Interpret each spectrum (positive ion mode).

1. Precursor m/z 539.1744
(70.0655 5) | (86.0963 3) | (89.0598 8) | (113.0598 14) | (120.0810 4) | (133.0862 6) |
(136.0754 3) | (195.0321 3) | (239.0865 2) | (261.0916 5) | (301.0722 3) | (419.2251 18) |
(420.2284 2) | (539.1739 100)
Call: Low-mass fragments fit 120.0810 C8H10N+, 113.0598 C6H9O2+, 89.0598 C4H9O2+, 86.0963 C5H12N+, 70.0655 C4H8N+. Possible markers: 120.0810 (phenylalanine immonium), 89.0598 (polyethylene glycol unit), 86.0963 (leucine or isoleucine immonium). Eluted at 139 s.

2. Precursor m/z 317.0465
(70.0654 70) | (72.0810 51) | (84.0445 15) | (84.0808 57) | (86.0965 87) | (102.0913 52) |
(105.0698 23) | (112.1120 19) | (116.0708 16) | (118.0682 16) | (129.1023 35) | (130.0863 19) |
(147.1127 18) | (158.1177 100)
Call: Low-mass fragments fit 116.0708 C5H10NO2+, 112.1120 C7H14N+, 105.0698 C8H9+, 86.0965 C5H12N+, 84.0808 C5H10N+, 84.0445 C4H6NO+, 72.0810 C4H10N+, 70.0654 C4H8N+. Possible markers: 86.0965 (leucine or isoleucine immonium), 84.0808 (lysine or pipecolate immonium), 70.0654 (proline immonium). Eluted at 139 s.

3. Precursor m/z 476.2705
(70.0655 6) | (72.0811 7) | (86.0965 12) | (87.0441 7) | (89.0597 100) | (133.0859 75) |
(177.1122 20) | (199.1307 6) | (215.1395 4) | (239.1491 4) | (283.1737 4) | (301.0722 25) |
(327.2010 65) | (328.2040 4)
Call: Ion C19H42NO12+, likely [M+NH4]+ of C19H38O12; structure open. (p = 0.77). Eluted at 140 s.
Fragment ions: 327.2010 C14H31O8+; 283.1737 C12H27O7+; 177.1122 C8H17O4+; 89.0597 C4H9O2+; 87.0441 C4H7O2+
Chance of each structure for C19H38O12 [M+NH4]+: OCCOCCOCCOCCOCCOCCOCCOC1OCC(O)C(O)C1O (in silico), p=14%; OCCOCCOCCOCCOCCOCCOCCOC1OC(CO)C(O)C1O (in silico), p=3%; not listed, p=83%

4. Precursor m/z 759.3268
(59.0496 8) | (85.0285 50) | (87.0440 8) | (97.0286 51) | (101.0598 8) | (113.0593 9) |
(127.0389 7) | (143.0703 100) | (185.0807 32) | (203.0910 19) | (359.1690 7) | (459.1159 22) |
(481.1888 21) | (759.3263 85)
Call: Low-mass fragments fit 143.0703 C7H11O3+, 101.0598 C5H9O2+, 97.0286 C5H5O2+, 87.0440 C4H7O2+, 85.0285 C4H5O2+, 59.0496 C3H7O+. Eluted at 141 s.

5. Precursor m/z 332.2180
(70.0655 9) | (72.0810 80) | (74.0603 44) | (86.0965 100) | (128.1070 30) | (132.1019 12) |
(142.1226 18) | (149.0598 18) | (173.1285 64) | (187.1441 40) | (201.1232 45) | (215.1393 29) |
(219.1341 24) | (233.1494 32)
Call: Ion C15H30N3O5+, likely [M+H]+ of C15H29N3O5; structure open. Likely class: Polypeptides. (p = 0.99). Eluted at 141 s.
Fragment ions: 233.1494 C10H21N2O4+ (loss of C5H9NO); 219.1341 C9H19N2O4+; 215.1393 C10H19N2O3+; 201.1232 C9H17N2O3+; 187.1441 C9H19N2O2+; 173.1285 C8H17N2O2+; 149.0598 C9H9O2+; 142.1226 C8H16NO+; 132.1019 C6H14NO2+; 128.1070 C7H14NO+; 86.0965 C5H12N+; 74.0603 C3H8NO+; 72.0810 C4H10N+; 70.0655 C4H8N+
Chance of each structure for C15H29N3O5 [M+H]+: Leu-Thr-Val, CC(C)CC(N)C(=O)NC(C(=O)NC(C(=O)O)C(C)C)C(C)O, p=7%; Val-Thr-Leu, CC(C)CC(NC(=O)C(NC(=O)C(N)C(C)C)C(C)O)C(=O)O, p=7%; not listed, p=86%

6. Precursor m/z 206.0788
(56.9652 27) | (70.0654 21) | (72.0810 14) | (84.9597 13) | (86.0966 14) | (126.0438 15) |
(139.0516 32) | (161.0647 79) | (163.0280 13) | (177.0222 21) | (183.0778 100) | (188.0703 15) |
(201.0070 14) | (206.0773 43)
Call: Ion formula C9H13NNaO3+; adduct and structure open. This ion alone may not settle the call. Eluted at 141 s.

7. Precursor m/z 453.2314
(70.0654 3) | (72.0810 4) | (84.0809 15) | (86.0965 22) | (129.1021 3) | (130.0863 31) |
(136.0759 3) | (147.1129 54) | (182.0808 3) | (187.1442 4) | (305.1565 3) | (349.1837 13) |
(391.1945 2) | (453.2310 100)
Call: Low-mass fragments fit 147.1129 C6H15N2O2+, 136.0759 C8H10NO+, 130.0863 C6H12NO2+, 86.0965 C5H12N+, 84.0809 C5H10N+, 72.0810 C4H10N+, 70.0654 C4H8N+. Possible markers: 86.0965 (leucine or isoleucine immonium), 84.0809 (lysine or pipecolate immonium). Eluted at 142 s.

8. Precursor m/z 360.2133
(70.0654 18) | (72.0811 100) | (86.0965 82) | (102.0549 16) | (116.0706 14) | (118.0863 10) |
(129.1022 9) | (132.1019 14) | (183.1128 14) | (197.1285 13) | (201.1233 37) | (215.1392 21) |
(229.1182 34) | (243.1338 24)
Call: Ion C16H30N3O6+, likely [M+H]+ of C16H29N3O6; structure open. This scan alone may not settle the call. (p = 0.78). Eluted at 142 s.
Fragment ions: 243.1338 C11H19N2O4+; 229.1182 C10H17N2O4+; 215.1392 C10H19N2O3+; 201.1233 C9H17N2O3+; 197.1285 C10H17N2O2+; 183.1128 C9H15N2O2+; 132.1019 C6H14NO2+; 129.1022 C6H13N2O+; 118.0863 C5H12NO2+; 116.0706 C5H10NO2+; 102.0549 C4H8NO2+; 86.0965 C5H12N+; 72.0811 C4H10N+; 70.0654 C4H8N+
Chance of each structure for C16H29N3O6 [M+H]+: Glu-Ile-Val, CCC(C)C(NC(=O)C(N)CCC(=O)O)C(=O)NC(C(=O)O)C(C)C, p=25%; Glu-Leu-Val, CC(C)CC(NC(=O)C(N)CCC(=O)O)C(=O)NC(C(=O)O)C(C)C, p=6%; not listed, p=69%

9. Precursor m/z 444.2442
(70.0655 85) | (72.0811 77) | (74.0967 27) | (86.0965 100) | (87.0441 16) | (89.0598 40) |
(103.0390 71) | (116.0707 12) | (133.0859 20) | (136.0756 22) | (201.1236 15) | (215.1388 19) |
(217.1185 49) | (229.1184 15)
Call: Ion formula probably C18H38NO11+. Likely class: Carboxylic acids and derivatives. (p = 0.83). Eluted at 142 s.
Fragment ions: 103.0390 C4H7O3+; 89.0598 C4H9O2+; 87.0441 C4H7O2+

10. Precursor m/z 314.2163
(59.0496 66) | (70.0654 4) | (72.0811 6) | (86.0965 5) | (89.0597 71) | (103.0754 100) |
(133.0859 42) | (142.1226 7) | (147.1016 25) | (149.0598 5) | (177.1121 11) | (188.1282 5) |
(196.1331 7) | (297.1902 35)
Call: [M+NH4]+ of C13H28O7, probably hexaethylene glycol monomethyl ether, COCCOCCOCCOCCOCCOCCO. Likely class: Organooxygen compounds. (p = 0.78). Eluted at 142 s.
Fragment ions: 297.1902 C13H29O7+ (loss of NH3); 196.1331 C11H18NO2+; 149.0598 C9H9O2+; 147.1016 C7H15O3+ (piece *CCOCCOCCOC); 103.0754 C5H11O2+ (piece *CCOCCOC); 89.0597 C4H9O2+; 59.0496 C3H7O+
Chance of each structure for C13H28O7 [M+NH4]+: hexaethylene glycol monomethyl ether, COCCOCCOCCOCCOCCOCCO, p=78%; not listed, p=22%

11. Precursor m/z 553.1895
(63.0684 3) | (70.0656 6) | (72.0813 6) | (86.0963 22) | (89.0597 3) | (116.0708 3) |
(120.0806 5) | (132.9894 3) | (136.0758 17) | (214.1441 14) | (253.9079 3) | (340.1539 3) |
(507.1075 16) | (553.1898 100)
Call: Low-mass fragments fit 136.0758 C8H10NO+, 120.0806 C8H10N+, 116.0708 C5H10NO2+, 89.0597 C4H9O2+, 86.0963 C5H12N+, 72.0813 C4H10N+, 70.0656 C4H8N+. Possible markers: 136.0758 (tyrosine immonium), 120.0806 (phenylalanine immonium), 86.0963 (leucine or isoleucine immonium). Eluted at 143 s.

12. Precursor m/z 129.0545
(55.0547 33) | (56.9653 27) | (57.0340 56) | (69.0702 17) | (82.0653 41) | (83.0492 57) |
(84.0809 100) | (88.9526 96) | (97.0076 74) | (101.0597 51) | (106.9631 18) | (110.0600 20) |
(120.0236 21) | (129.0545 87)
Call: Neutral losses: CO to 101.0597, CH2O2 to 83.0492, C2H2O3 to 55.0547. Low-mass fragments fit 83.0492 C5H7O+, 69.0702 C5H9+, 57.0340 C3H5O+, 55.0547 C4H7+. Eluted at 143 s.

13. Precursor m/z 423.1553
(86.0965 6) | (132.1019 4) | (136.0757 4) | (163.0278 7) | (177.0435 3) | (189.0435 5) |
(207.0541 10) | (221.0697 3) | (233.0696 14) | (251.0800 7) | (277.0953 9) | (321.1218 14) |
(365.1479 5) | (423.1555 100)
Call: Reads as metal adduct ion. (p = 0.51). Eluted at 144 s.

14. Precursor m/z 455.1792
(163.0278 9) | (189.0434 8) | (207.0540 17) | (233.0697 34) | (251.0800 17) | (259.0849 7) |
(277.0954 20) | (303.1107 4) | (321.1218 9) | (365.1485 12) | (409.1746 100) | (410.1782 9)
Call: Reads as metal adduct ion. (p = 0.56). Eluted at 144 s.

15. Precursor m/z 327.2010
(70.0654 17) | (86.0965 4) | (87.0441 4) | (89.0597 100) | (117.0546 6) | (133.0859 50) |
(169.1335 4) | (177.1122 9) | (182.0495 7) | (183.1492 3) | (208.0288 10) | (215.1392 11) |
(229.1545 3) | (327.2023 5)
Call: Low-mass fragments fit 117.0546 C5H9O3+, 89.0597 C4H9O2+, 70.0654 C4H8N+. Possible markers: 89.0597 (polyethylene glycol unit), 70.0654 (proline immonium). Eluted at 145 s.

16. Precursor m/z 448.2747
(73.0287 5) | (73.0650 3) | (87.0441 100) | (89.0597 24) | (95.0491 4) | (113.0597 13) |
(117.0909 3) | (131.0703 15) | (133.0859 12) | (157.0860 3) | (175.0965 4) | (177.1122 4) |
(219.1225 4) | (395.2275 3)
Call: Ion formula probably C18H42NO11+. (p = 0.66). Eluted at 149 s.
Fragment ions: 219.1225 C10H19O5+; 175.0965 C8H15O4+; 131.0703 C6H11O3+; 113.0597 C6H9O2+; 89.0597 C4H9O2+; 87.0441 C4H7O2+; 73.0287 C3H5O2+

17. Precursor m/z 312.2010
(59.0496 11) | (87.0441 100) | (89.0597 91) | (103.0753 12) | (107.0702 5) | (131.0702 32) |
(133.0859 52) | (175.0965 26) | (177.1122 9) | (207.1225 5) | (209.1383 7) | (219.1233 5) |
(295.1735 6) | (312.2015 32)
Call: Ion C13H30NO7+, likely [M+NH4]+ of C13H26O7; structure open. (p = 0.80). Eluted at 152 s.
Fragment ions: 312.2015 C13H30NO7+ (precursor); 295.1735 C13H27O7+ (loss of NH3); 219.1233 C10H19O5+ (loss of C3H11NO2); 209.1383 C9H21O5+; 207.1225 C9H19O5+; 177.1122 C8H17O4+; 131.0702 C6H11O3+; 107.0702 C4H11O3+; 103.0753 C5H11O2+; 89.0597 C4H9O2+; 87.0441 C4H7O2+; 59.0496 C3H7O+
Chance of each structure for C13H26O7 [M+NH4]+: COCCOCCOCCOCCOCCC(=O)OC, p=29%; OCCOCCOCCOCCOCCOCC1CO1, p=4%; COCCOCCOCCOCCOCCOCC=O, p=4%; not listed, p=63%

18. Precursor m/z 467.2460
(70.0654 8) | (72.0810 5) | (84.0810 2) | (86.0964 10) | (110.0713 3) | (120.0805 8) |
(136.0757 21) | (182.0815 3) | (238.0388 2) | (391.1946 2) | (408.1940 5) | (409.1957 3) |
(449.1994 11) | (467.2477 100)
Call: Low-mass fragments fit 120.0805 C8H10N+, 86.0964 C5H12N+, 84.0810 C5H10N+, 72.0810 C4H10N+, 70.0654 C4H8N+. Possible markers: 120.0805 (phenylalanine immonium), 86.0964 (leucine or isoleucine immonium), 70.0654 (proline immonium). Eluted at 152 s.

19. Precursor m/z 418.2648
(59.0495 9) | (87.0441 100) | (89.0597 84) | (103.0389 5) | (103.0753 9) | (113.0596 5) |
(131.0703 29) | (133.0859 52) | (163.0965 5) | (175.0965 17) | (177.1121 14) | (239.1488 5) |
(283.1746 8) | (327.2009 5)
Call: Ion C17H40NO10+, likely [M+NH4]+ of C17H36O10; structure open. (p = 0.81). Eluted at 152 s.
Fragment ions: 327.2009 C14H31O8+ (loss of C3H9NO2); 283.1746 C12H27O7+; 239.1488 C10H23O6+; 177.1121 C8H17O4+; 175.0965 C8H15O4+; 163.0965 C7H15O4+; 131.0703 C6H11O3+; 113.0596 C6H9O2+; 103.0753 C5H11O2+; 103.0389 C4H7O3+; 89.0597 C4H9O2+; 87.0441 C4H7O2+; 59.0495 C3H7O+

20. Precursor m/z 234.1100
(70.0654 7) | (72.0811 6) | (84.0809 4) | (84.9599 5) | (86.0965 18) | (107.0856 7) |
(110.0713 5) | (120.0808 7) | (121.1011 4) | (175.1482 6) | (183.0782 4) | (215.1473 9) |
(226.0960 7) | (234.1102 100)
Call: Ion formula probably C11H17NNaO3+. This ion alone may not settle the call. (p = 0.67). Eluted at 153 s.
Fragment ions: 234.1102 C11H17NNaO3+ (precursor); 121.1011 C9H13+; 120.0808 C8H10N+; 107.0856 C8H11+; 86.0965 C5H12N+; 84.0809 C5H10N+; 72.0811 C4H10N+; 70.0654 C4H8N+

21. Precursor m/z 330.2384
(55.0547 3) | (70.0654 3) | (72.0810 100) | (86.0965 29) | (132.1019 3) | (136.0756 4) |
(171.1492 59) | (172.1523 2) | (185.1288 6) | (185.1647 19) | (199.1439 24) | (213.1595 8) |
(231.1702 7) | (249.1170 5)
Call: Ion C16H32N3O4+, likely [M+H]+ of C16H31N3O4; structure open. (p = 0.98). Eluted at 153 s.
Fragment ions: 231.1702 C11H23N2O3+ (loss of C5H9NO); 213.1595 C11H21N2O2+; 199.1439 C10H19N2O2+; 185.1647 C10H21N2O+; 185.1288 C9H17N2O2+; 171.1492 C9H19N2O+; 136.0756 C8H10NO+; 86.0965 C5H12N+; 72.0810 C4H10N+
Chance of each structure for C16H31N3O4 [M+H]+: Val-Val-Leu, CC(C)CC(NC(=O)C(NC(=O)C(N)C(C)C)C(C)C)C(=O)O, p=29%; Val-Val-Ile, CCC(C)C(NC(=O)C(NC(=O)C(N)C(C)C)C(C)C)C(=O)O, p=18%; not listed, p=53%

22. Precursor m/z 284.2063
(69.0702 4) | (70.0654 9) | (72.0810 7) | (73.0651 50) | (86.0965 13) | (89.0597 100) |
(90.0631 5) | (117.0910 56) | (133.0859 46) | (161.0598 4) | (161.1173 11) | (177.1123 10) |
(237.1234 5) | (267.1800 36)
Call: [M+NH4]+ of C12H26O6; best candidate, uncertain: 3,6,9,12,15-Pentaoxaheptadecan-1-ol, CCOCCOCCOCCOCCOCCO. Likely class: Organooxygen compounds. (p = 0.61). Eluted at 153 s.
Fragment ions: 267.1800 C12H27O6+ (loss of NH3); 117.0910 C6H13O2+; 89.0597 C4H9O2+; 73.0651 C4H9O+; 69.0702 C5H9+
Chance of each structure for C12H26O6 [M+NH4]+: 3,6,9,12,15-Pentaoxaheptadecan-1-ol, CCOCCOCCOCCOCCOCCO, p=61%; not listed, p=39%

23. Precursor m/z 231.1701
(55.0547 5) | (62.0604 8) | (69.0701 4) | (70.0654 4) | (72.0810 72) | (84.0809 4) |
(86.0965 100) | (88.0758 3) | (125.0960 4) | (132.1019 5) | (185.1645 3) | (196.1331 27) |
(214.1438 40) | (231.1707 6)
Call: Ion C11H23N2O3+, likely [M+H]+ of C11H22N2O3; structure open. (p = 0.98). Eluted at 153 s.
Fragment ions: 231.1707 C11H23N2O3+ (precursor); 214.1438 C11H20NO3+ (loss of NH3); 196.1331 C11H18NO2+ (loss of H2O + NH3); 132.1019 C6H14NO2+ (loss of C5H9NO); 125.0960 C8H13O+; 86.0965 C5H12N+; 72.0810 C4H10N+; 62.0604 C2H8NO+; 55.0547 C4H7+
Chance of each structure for C11H22N2O3 [M+H]+: Valylleucine, CC(C)CC(NC(=O)C(N)C(C)C)C(=O)O, p=17%; ValylIsoleucine, CCC(C)C(NC(=O)C(N)C(C)C)C(=O)O, p=11%; not listed, p=72%

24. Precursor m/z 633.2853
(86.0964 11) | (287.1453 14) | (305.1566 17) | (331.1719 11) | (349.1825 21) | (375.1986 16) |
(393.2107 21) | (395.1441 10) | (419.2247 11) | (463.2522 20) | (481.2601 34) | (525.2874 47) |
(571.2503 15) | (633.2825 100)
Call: Ion formula probably C27H42N6NaO10+. This ion alone may not settle the call. (p = 0.74). Eluted at 154 s.
Fragment ions: 633.2825 C27H42N6NaO10+ (precursor); 86.0964 C5H12N+

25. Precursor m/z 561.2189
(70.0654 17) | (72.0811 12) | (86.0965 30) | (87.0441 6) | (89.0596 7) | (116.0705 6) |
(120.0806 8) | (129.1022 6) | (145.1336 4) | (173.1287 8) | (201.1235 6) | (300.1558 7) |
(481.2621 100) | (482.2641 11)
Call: Neutral losses: SO3 to 481.2621. Low-mass fragments fit 120.0806 C8H10N+, 116.0705 C5H10NO2+, 89.0596 C4H9O2+, 87.0441 C4H7O2+, 86.0965 C5H12N+, 72.0811 C4H10N+, 70.0654 C4H8N+. Possible markers: 86.0965 (leucine or isoleucine immonium), 70.0654 (proline immonium). Eluted at 154 s.

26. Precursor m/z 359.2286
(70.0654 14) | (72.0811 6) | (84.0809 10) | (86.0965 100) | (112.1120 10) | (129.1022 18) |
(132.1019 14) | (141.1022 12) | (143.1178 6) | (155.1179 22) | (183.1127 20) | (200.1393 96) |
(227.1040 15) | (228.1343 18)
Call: Tentatively Asn-Leu-Ile, CCC(C)C(NC(=O)C(CC(C)C)NC(=O)C(N)CC(N)=O)C(=O)O or a related isomer (C16H30N4O5, [M+H]+). (p = 0.51). Eluted at 154 s.
Fragment ions: 228.1343 C10H18N3O3+; 227.1040 C13H13N3O+•; 200.1393 C9H18N3O2+; 183.1127 C9H15N2O2+; 155.1179 C8H15N2O+; 143.1178 C7H15N2O+; 141.1022 C7H13N2O+; 132.1019 C6H14NO2+; 129.1022 C6H13N2O+; 112.1120 C7H14N+; 86.0965 C5H12N+; 84.0809 C5H10N+; 72.0811 C4H10N+; 70.0654 C4H8N+
Chance of each structure for C16H30N4O5 [M+H]+: Asn-Ile-Ile, CCC(C)C(NC(=O)C(NC(=O)C(N)CC(N)=O)C(C)CC)C(=O)O, p=10%; Asn-Ile-Leu, CCC(C)C(NC(=O)C(N)CC(N)=O)C(=O)NC(CC(C)C)C(=O)O, p=4%; Asn-Leu-Ile, CCC(C)C(NC(=O)C(CC(C)C)NC(=O)C(N)CC(N)=O)C(=O)O, p=4%; not listed, p=82%

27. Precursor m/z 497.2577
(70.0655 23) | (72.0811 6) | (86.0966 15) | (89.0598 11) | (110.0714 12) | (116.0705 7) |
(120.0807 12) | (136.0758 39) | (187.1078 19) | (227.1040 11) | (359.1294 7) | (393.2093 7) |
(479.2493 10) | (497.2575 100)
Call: Neutral losses: H2O to 479.2493. Low-mass fragments fit 136.0758 C8H10NO+, 120.0807 C8H10N+, 116.0705 C5H10NO2+, 89.0598 C4H9O2+, 86.0966 C5H12N+, 72.0811 C4H10N+, 70.0655 C4H8N+. Possible markers: 136.0758 (tyrosine immonium), 120.0807 (phenylalanine immonium), 89.0598 (polyethylene glycol unit). Tentative formulas, best first: C21H38N4NaO8+ (score 0.18, explains 97%). Eluted at 155 s.

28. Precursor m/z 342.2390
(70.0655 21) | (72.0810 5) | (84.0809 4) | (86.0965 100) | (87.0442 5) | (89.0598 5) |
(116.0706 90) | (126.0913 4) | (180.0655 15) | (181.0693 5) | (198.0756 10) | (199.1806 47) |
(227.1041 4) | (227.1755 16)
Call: Tentatively Ile-Ile-Pro, CCC(C)C(N)C(=O)NC(C(=O)N1CCCC1C(=O)O)C(C)CC or a related isomer (C17H31N3O4, [M+H]+). Likely class: Carboxylic acids and derivatives. (p = 0.52). Eluted at 155 s.
Fragment ions: 227.1755 C12H23N2O2+; 199.1806 C11H23N2O+; 198.0756 C9H12NO4+; 180.0655 C9H10NO3+; 116.0706 C5H10NO2+; 87.0442 C4H7O2+; 86.0965 C5H12N+; 84.0809 C5H10N+; 72.0810 C4H10N+; 70.0655 C4H8N+
Chance of each structure for C17H31N3O4 [M+H]+: Ile-Ile-Pro, CCC(C)C(N)C(=O)NC(C(=O)N1CCCC1C(=O)O)C(C)CC, p=25%; Ile-Leu-Pro, CCC(C)C(N)C(=O)NC(CC(C)C)C(=O)N1CCCC1C(=O)O, p=8%; Leu-Ile-Pro, CCC(C)C(NC(=O)C(N)CC(C)C)C(=O)N1CCCC1C(=O)O, p=5%; Leu-Leu-Pro, CC(C)CC(N)C(=O)NC(CC(C)C)C(=O)N1CCCC1C(=O)O, p=5%; not listed, p=57%

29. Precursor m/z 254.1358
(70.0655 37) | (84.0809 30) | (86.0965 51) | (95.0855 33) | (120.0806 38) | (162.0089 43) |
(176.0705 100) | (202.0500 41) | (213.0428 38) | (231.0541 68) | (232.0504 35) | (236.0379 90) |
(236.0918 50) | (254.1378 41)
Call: Ion formula C11H21NNaO4+; adduct and structure open. This ion alone may not settle the call. Eluted at 156 s.

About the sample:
Species: Homo sapiens
Instrument: Q Exactive
Study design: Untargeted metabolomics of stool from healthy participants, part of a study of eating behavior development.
This injection: material: stool; method: C18 RP-UHPLC, Q Exactive, positive mode; extract: ethanol-water (9:1); clinical group: healthy
Data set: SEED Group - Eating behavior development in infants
Tags: Metabolomics
MassIVE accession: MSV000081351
